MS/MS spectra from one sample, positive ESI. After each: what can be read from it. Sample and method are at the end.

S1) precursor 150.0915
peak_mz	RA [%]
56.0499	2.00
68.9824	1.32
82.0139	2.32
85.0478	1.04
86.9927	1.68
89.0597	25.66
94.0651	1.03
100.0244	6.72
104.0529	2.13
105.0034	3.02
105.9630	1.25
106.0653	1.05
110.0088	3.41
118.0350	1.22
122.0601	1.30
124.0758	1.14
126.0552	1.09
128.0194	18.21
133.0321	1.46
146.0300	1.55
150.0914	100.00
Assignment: Ion formula C9H12NO+; adduct and structure open. This ion alone may not settle the call. Retention 0.4 min.

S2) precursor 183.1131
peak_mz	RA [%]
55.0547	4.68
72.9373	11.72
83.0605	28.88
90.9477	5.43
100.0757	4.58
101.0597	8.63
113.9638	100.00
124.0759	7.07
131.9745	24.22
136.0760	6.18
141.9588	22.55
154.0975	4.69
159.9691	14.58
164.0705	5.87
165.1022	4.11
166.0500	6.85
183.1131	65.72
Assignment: Ion formula probably C9H15N2O2+. This ion alone may not settle the call. Some main peaks are unassigned, so the spectrum may be mixed. Retention 0.4 min.

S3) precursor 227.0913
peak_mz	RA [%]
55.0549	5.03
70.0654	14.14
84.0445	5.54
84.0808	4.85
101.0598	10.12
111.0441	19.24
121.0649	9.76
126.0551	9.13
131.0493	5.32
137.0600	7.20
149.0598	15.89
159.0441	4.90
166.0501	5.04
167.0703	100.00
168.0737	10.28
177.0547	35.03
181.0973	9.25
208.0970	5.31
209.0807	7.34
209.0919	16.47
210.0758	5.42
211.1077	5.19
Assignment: Neutral losses: C2H4O2 to 167.0703. Fragments with one fitting formula: 137.0600 C8H9O2+, 121.0649 C8H9O+, 111.0441 C6H7O2+, 101.0598 C5H9O2+, 84.0445 C4H6NO+, 70.0654 C4H8N+. Retention 0.4 min.

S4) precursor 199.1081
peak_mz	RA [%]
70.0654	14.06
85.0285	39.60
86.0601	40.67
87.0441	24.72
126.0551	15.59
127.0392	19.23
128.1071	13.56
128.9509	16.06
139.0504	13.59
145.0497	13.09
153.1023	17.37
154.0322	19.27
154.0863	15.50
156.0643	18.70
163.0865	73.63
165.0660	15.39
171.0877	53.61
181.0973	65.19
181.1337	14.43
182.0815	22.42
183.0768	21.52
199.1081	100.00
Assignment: Neutral losses: NH3 to 182.0815, H2O to 181.0973, 2 H2O to 163.0865, CH2O2 to 153.1023. Fragments with one fitting formula: 171.0877 C6H11N4O2+, 154.0863 C8H12NO2+, 153.1023 C8H13N2O+, 139.0504 C6H7N2O2+, 128.1071 C7H14NO+, 127.0392 C6H7O3+, 126.0551 C6H8NO2+, 87.0441 C4H7O2+, 86.0601 C4H8NO+, 85.0285 C4H5O2+, 70.0654 C4H8N+. Commonly read as 70.0654 (proline immonium), though other structures fit. Retention 0.4 min.

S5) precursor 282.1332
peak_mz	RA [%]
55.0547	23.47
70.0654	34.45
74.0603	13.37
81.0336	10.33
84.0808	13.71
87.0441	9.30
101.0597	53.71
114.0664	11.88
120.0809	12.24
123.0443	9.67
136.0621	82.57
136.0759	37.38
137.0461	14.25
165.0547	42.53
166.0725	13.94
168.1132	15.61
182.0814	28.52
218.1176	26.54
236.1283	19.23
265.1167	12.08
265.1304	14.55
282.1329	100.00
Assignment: C14H20NO5+; most likely C14H19NO5 as [M+H]+. No structure assigned. Likely class: Carboxylic acids and derivatives. Retention 0.5 min.
Possible structures for C14H19NO5 [M+H]+ (probability): CC(C)C(NC(Cc1ccc(O)cc1)C(=O)O)C(=O)O 0.12; O=C(CCCCO)NC(Cc1ccc(O)cc1)C(=O)O (in silico) 0.05; O=C(O)CCCCNC(Cc1ccc(O)cc1)C(=O)O (in silico) 0.03; none of these 0.80
Assigned peaks: 55.0547: C4H7+; 70.0654: C4H8N+; 74.0603: C3H8NO+; 81.0336: C5H5O+; 84.0808: C5H10N+; 87.0441: C4H7O2+; 101.0597: C5H9O2+; 120.0809: C8H10N+; 123.0443: C7H7O2+; 136.0759: C8H10NO+; 165.0547: C9H9O3+; 182.0814: C9H12NO3+; 218.1176: C13H16NO2+ (CH2O2 + H2O lost); 236.1283: C13H18NO3+ (CH2O2 lost); 265.1304: C14H19NO4+•; 282.1329: C14H20NO5+ precursor

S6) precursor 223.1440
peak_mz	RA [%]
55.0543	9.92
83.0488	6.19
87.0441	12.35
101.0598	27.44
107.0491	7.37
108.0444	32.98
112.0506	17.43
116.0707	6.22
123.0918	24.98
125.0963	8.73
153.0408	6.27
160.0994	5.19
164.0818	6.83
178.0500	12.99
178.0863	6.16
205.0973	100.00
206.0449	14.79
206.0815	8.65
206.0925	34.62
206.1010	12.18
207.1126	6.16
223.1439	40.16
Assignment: Ion formula probably C12H19N2O2+. Retention 0.5 min.

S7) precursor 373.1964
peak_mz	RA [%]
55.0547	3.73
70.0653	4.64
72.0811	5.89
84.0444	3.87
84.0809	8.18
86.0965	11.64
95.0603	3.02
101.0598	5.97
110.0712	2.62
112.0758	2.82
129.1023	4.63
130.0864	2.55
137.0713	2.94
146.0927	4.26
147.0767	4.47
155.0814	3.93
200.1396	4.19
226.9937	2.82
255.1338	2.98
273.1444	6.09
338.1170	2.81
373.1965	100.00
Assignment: Ion formula probably C17H29N2O7+. This ion alone may not settle the call. Retention 0.5 min.
Assigned peaks: 55.0547: C4H7+; 70.0653: C4H8N+; 72.0811: C4H10N+; 84.0444: C4H6NO+; 84.0809: C5H10N+; 86.0965: C5H12N+; 95.0603: C5H7N2+; 101.0598: C5H9O2+; 112.0758: C6H10NO+; 129.1023: C6H13N2O+; 130.0864: C6H12NO2+; 137.0713: C7H9N2O+; 147.0767: C5H11N2O3+; 155.0814: C7H11N2O2+; 255.1338: C12H19N2O4+; 273.1444: C12H21N2O5+; 373.1965: C17H29N2O7+ precursor

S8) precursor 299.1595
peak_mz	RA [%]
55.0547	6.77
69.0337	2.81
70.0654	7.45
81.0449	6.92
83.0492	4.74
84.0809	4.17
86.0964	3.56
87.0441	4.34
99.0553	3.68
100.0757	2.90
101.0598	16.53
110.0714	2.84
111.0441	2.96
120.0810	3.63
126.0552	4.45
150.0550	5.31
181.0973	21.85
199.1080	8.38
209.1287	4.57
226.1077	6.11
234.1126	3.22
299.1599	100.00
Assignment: Ion formula probably C14H23N2O5+. This ion alone may not settle the call. Retention 0.5 min.
Assigned peaks: 55.0547: C4H7+; 69.0337: C4H5O+; 70.0654: C4H8N+; 81.0449: C4H5N2+; 83.0492: C5H7O+; 84.0809: C5H10N+; 86.0964: C5H12N+; 87.0441: C4H7O2+; 99.0553: C4H7N2O+; 100.0757: C5H10NO+; 101.0598: C5H9O2+; 111.0441: C6H7O2+; 120.0810: C8H10N+; 126.0552: C6H8NO2+; 150.0550: C8H8NO2+; 181.0973: C9H13N2O2+; 199.1080: C9H15N2O3+; 209.1287: C11H17N2O2+ (C3H6O3 lost); 226.1077: C11H16NO4+ (C3H7NO lost); 234.1126: C13H16NO3+ (CH7NO2 lost); 299.1599: C14H23N2O5+ precursor

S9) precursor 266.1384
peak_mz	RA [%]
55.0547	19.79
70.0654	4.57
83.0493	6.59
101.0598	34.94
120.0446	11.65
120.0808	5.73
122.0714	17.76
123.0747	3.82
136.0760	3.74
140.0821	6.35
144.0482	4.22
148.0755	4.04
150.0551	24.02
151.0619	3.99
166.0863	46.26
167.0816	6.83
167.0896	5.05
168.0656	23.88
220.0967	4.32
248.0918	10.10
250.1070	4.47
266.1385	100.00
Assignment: Ion formula probably C14H20NO4+. Retention 0.5 min.
Assigned peaks: 55.0547: C4H7+; 70.0654: C4H8N+; 83.0493: C5H7O+; 101.0598: C5H9O2+; 120.0446: C7H6NO+; 120.0808: C8H10N+; 136.0760: C8H10NO+; 148.0755: C9H10NO+; 150.0551: C8H8NO2+; 166.0863: C9H12NO2+; 168.0656: C8H10NO3+ (C6H10O lost); 220.0967: C12H14NO3+ (C2H6O lost); 250.1070: C13H16NO4+ (CH4 lost); 266.1385: C14H20NO4+ precursor

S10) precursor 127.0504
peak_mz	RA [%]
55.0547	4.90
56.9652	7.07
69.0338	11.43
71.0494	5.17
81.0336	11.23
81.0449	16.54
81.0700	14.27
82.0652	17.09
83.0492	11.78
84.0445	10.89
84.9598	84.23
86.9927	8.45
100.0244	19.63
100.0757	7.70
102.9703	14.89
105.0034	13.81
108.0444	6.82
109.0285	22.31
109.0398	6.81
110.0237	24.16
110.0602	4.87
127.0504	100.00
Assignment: [M+H]+ of C5H6N2O2, probably Thymine, Cc1cnc(O)nc1O. Retention 0.6 min.

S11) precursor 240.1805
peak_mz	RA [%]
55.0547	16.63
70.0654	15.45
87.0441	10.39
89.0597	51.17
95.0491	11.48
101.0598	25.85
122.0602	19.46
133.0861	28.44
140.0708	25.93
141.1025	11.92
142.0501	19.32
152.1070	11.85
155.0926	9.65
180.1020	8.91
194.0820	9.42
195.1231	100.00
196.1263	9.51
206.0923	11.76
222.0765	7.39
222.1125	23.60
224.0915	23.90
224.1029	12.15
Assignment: Ion formula probably C10H26NO5+. Retention 0.6 min.
Possible structures for C10H22O5 [M+NH4]+ (probability): 3,6,9,12-Tetraoxatetradecan-1-ol, CCOCCOCCOCCOCCO 0.11; none of these 0.89
Assigned peaks: 55.0547: C4H7+; 87.0441: C4H7O2+; 89.0597: C4H9O2+; 95.0491: C6H7O+; 101.0598: C5H9O2+; 152.1070: C9H14NO+ (CH12O4 lost); 195.1231: C8H19O5+ (C2H7N lost)

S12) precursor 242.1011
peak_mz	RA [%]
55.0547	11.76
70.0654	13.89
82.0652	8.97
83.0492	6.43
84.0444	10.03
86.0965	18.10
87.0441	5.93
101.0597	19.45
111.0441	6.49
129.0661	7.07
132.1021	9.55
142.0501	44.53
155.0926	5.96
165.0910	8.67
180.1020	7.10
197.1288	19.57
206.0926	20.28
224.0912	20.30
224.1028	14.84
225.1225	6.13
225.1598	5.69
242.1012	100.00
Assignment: C9H17NNaO5+; most likely C9H17NO5 as [M+Na]+. No structure assigned. Retention 0.6 min.
Possible structures for C9H17NO5 [M+Na]+ (probability): pantothenic acid, CC(C)(CO)C(O)C(=O)NCCC(=O)O 0.27; none of these 0.73
Assigned peaks: 55.0547: C4H7+; 70.0654: C4H8N+; 82.0652: C5H8N+; 83.0492: C5H7O+; 84.0444: C4H6NO+; 86.0965: C5H12N+; 87.0441: C4H7O2+; 101.0597: C5H9O2+; 111.0441: C6H7O2+; 132.1021: C6H14NO2+; 142.0501: C6H8NO3+; 242.1012: C9H17NNaO5+ precursor

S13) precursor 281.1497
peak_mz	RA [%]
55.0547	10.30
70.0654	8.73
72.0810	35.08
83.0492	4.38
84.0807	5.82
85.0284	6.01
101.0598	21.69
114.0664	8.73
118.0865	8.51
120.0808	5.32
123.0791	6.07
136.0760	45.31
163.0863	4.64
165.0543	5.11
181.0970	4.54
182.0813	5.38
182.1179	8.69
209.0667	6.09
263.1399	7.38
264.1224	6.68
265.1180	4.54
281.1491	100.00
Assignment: [M+H]+ of C14H20N2O4; probably Val-Tyr, CC(C)C(N)C(=O)NC(Cc1ccc(O)cc1)C(=O)O or a near isomer. Retention 0.6 min.
Possible structures for C14H20N2O4 [M+H]+ (probability): Val-Tyr, CC(C)C(N)C(=O)NC(Cc1ccc(O)cc1)C(=O)O 0.11; none of these 0.89
Assigned peaks: 55.0547: C4H7+; 70.0654: C4H8N+; 72.0810: C4H10N+; 83.0492: C5H7O+; 84.0807: C5H10N+; 85.0284: C4H5O2+; 101.0598: C5H9O2+; 118.0865: C5H12NO2+; 120.0808: C8H10N+; 136.0760: C8H10NO+; 163.0863: C9H11N2O+; 165.0543: C9H9O3+; 181.0970: C9H13N2O2+; 182.0813: C9H12NO3+ (C5H9NO lost); 182.1179: C10H16NO2+ (C4H5NO2 lost); 263.1399: C14H19N2O3+ (H2O lost); 264.1224: C14H18NO4+ (NH3 lost); 265.1180: C13H17N2O4+ (CH4 lost); 281.1491: C14H21N2O4+ precursor

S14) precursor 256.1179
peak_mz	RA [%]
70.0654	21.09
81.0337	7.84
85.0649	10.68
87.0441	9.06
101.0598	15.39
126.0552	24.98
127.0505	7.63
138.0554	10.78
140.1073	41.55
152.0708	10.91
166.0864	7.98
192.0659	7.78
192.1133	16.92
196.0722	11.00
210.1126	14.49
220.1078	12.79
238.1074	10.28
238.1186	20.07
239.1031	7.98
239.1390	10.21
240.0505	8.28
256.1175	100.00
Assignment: Ion formula probably C12H18NO5+. Retention 0.6 min.
Assigned peaks: 70.0654: C4H8N+; 81.0337: C5H5O+; 85.0649: C5H9O+; 87.0441: C4H7O2+; 101.0598: C5H9O2+; 126.0552: C6H8NO2+; 138.0554: C7H8NO2+; 140.1073: C8H14NO+; 152.0708: C8H10NO2+; 166.0864: C9H12NO2+ (C3H6O3 lost); 192.0659: C10H10NO3+ (C2H8O2 lost); 196.0722: C10H12O4+•; 210.1126: C11H16NO3+ (CH2O2 lost); 238.1074: C12H16NO4+ (H2O lost); 256.1175: C12H18NO5+ precursor

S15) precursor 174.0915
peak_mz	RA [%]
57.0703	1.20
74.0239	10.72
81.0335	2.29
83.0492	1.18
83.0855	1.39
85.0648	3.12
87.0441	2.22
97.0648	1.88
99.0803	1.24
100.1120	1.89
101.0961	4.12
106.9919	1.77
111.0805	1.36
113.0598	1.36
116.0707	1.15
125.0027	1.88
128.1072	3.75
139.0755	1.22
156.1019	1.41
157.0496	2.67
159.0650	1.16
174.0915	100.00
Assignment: Ion formula probably C11H12NO+. This scan alone may not settle the call. Retention 0.6 min.
